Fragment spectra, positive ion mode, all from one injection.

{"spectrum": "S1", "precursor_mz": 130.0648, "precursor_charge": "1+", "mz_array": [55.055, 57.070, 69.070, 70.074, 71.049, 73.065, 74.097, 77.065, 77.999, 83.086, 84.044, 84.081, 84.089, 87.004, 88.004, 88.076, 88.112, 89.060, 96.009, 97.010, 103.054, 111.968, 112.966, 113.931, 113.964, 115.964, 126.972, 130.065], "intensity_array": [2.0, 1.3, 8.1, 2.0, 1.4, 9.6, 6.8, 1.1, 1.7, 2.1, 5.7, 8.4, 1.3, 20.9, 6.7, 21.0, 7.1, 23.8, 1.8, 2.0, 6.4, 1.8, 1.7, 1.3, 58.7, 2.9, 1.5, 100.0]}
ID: Tentative composition C9H8N+. This spectrum alone may not be enough to confirm it. tR 8.2 min.

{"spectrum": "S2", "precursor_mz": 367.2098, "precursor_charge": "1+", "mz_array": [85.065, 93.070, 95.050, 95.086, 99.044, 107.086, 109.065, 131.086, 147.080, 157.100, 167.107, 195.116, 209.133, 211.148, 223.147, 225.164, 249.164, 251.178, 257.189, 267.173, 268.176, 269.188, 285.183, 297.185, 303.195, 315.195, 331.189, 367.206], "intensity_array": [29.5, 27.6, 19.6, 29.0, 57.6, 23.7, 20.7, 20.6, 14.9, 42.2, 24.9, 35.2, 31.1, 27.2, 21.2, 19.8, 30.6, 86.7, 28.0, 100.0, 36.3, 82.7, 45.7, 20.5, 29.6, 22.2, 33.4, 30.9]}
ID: Ion C20H31O6+, likely [M+H]+ of C20H30O6; structure open. (p = 0.77). tR 8.2 min.
Annotated peaks: 85.065: C5H9O+ | 93.070: C7H9+ | 95.050: C6H7O+ | 95.086: C7H11+ | 99.044: C5H7O2+ | 107.086: C8H11+ | 109.065: C7H9O+ | 131.086: C10H11+ | 147.080: C10H11O+ | 157.100: C12H13+ | 167.107: C10H15O2+ | 195.116: C15H15+ | 223.147: C17H19+ | 225.164: C17H21+ | 249.164: C19H21+ | 251.178: C19H23+ | 257.189: C18H25O+ | 267.173: C19H23O+ | 269.188: C19H25O+ loss of CH6O5 | 285.183: C19H25O2+ loss of CH6O4 | 303.195: C19H27O3+ loss of CH2O2 + H2O | 331.189: C20H27O4+ loss of 2 H2O

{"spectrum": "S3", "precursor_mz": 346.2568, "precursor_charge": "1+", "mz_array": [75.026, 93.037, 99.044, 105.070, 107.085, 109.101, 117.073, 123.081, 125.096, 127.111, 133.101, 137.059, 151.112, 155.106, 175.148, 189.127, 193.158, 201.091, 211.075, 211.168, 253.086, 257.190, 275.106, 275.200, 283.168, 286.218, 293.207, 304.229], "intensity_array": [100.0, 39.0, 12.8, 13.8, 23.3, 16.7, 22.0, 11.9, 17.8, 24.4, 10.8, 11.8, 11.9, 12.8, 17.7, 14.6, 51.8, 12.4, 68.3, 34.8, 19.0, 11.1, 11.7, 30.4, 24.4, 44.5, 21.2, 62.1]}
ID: Small ions: 133.101 C10H13+, 109.101 C8H13+, 107.085 C8H11+, 105.070 C8H9+. No formula scored well. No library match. tR 8.2 min.

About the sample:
The study covers: Bacteria, Fungi
Instrument: Q Exactive Plus
Sample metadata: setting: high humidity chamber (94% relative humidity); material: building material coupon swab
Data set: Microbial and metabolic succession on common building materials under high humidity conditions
